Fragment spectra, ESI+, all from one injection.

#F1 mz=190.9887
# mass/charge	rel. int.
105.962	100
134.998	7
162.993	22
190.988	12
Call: Reads as inorganic or metal-containing ion. A better scan would help confirm this. Observed at 90 s.

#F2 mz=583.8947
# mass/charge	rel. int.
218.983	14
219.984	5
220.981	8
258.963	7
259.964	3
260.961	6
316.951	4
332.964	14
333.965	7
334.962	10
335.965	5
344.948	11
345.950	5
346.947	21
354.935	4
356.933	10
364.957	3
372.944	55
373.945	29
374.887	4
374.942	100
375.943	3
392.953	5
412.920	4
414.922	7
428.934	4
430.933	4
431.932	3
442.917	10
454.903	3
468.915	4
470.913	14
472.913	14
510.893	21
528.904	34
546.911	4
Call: Reads as inorganic or metal-containing ion. Observed at 90 s.

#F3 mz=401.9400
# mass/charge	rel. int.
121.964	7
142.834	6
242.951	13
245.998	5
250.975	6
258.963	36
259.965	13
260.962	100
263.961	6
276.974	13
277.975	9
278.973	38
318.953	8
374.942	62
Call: Reads as inorganic or metal-containing ion. Observed at 90 s.

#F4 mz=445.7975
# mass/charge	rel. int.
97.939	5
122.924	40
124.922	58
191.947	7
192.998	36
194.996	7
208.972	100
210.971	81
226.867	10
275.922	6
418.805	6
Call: Reads as inorganic or metal-containing ion. Observed at 99 s.

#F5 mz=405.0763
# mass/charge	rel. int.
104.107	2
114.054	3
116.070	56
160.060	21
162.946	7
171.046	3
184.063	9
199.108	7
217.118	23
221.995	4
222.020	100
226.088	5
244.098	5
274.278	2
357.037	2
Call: Small ions: 160.060 C6H10NO4+, 116.070 C5H10NO2+. Observed at 108 s.

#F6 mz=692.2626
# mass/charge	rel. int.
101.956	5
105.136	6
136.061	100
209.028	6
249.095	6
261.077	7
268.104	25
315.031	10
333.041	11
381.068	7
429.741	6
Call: Candidate ion formulas, none certain: C27H42N5O16+ (score 0.10, explains 82%). Small ions: 136.061 C5H6N5+. Often a marker: 136.061 (protonated adenine); isomers are possible. Observed at 114 s.

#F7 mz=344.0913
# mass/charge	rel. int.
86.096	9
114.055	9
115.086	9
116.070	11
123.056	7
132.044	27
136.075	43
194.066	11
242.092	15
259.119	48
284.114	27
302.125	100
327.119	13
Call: Small ions: 136.075 C8H10NO+, 116.070 C5H10NO2+, 115.086 C5H11N2O+, 114.055 C5H8NO2+, 86.096 C5H12N+. Often a marker: 136.075 (tyrosine immonium); isomers are possible. Observed at 114 s.

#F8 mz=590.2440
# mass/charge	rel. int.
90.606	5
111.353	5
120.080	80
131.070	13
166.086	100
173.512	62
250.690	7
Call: Ion formula C26H40NO14+; adduct and structure open. Likely class: Carboxylic acids and derivatives. Observed at 130 s.
Assigned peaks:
  120.080 C8H10N+
  131.070 C6H11O3+
  166.086 C9H12NO2+

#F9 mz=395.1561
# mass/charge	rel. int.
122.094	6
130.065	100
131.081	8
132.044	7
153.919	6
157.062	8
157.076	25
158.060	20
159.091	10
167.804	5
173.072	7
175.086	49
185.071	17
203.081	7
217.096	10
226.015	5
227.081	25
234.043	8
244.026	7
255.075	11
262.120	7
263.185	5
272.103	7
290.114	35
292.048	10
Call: Small ions: 159.091 C10H11N2+, 157.076 C10H9N2+, 132.044 C8H6NO+, 131.081 C5H11N2O2+, 130.065 C9H8N+. Often a marker: 130.065 (indole methylene); isomers are possible. Observed at 167 s.

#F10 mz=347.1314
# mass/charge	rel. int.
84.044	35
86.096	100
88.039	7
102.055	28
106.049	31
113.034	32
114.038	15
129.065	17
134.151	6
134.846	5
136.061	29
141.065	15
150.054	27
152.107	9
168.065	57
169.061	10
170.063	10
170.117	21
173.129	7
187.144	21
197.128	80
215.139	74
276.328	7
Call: Small ions: 170.117 C9H16NO2+, 169.061 C7H9N2O3+, 168.065 C8H10NO3+, 152.107 C9H14NO+, 141.065 C6H9N2O2+, 136.061 C5H6N5+, 129.065 C5H9N2O2+, 113.034 C4H5N2O2+, 106.049 C3H8NO3+, 102.055 C4H8NO2+, 88.039 C3H6NO2+, 86.096 C5H12N+, 84.044 C4H6NO+. Often a marker: 136.061 (protonated adenine), 86.096 (leucine or isoleucine immonium), 84.044 (glutamate or glutamine fragment); isomers are possible. Observed at 168 s.

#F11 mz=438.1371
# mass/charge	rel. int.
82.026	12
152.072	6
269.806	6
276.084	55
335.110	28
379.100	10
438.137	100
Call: Candidate ion formulas, none certain: C18H25NNaO10+ (score 0.55, explains 80%). Top candidate: [M+Na]+ of C18H25NO10. Under C18H25NNaO10+: fragments: 379.100 C16H20NaO9+, 335.110 C15H20NaO7+, 276.084 C12H15NNaO5+, 82.026 C2H5NNaO+. Precursor loses C6H10O5 to 276.084. Observed at 170 s.

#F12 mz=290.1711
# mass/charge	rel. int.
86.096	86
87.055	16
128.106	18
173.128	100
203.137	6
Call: Tentatively Ser-Leu-Ala, CC(C)CC(NC(=O)C(N)CO)C(=O)NC(C)C(=O)O or a related isomer (C12H23N3O5, [M+H]+). Observed at 224 s.
Candidates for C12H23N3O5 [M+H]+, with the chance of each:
  Ser-Leu-Ala, CC(C)CC(NC(=O)C(N)CO)C(=O)NC(C)C(=O)O 0.40
  Leu-Ser-Ala, CC(C)CC(N)C(=O)NC(CO)C(=O)NC(C)C(=O)O 0.07
  Ser-Ile-Ala, CCC(C)C(NC(=O)C(N)CO)C(=O)NC(C)C(=O)O 0.06
  COC(=O)CNC(=O)C(CC(C)C)NC(=O)C(N)CO (in silico) 0.03
  other 0.44
Assigned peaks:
  86.096 C5H12N+
  87.055 C3H7N2O+
  128.106 C7H14NO+
  173.128 C8H17N2O2+

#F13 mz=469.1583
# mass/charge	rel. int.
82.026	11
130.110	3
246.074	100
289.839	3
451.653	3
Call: Tentative composition C22H26N2NaO8+. A better scan would help confirm this. Observed at 284 s.
Assigned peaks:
  82.026 C2H5NNaO+
  246.074 C11H13NNaO4+

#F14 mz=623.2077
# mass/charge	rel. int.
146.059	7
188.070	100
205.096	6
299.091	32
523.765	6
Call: Tentative composition C28H35N2O14+. This ion alone may not settle the call. Observed at 346 s.
Assigned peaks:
  146.059 C9H8NO+
  188.070 C11H10NO2+
  205.096 C11H13N2O2+

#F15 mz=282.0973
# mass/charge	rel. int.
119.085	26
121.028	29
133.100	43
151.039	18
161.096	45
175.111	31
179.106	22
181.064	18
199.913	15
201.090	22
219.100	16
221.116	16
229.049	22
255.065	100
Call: Tentative composition C13H16NO6+. This spectrum alone may not be enough to confirm it. Observed at 391 s.
Assigned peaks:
  119.085 C9H11+
  121.028 C7H5O2+
  133.100 C10H13+
  151.039 C8H7O3+
  161.096 C11H13O+
  175.111 C12H15O+
  179.106 C11H15O2+
  229.049 C13H9O4+

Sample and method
Organism or sample type: Sorghum bicolor
Instrument: Orbitrap Fusion
Preparation in this study: Roots ground under dry ice, methanol-chloroform-water extraction, polar phase concentrated 5x; Acquity HSS T3 UPLC, water/acetonitrile with formic acid, Orbitrap Fusion, positive ESI, data-dependent HCD MS2.
Method: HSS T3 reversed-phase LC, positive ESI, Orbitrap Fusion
Material: root
Strain: accession PI29
Project: Sorghum Root Metabolomics
MassIVE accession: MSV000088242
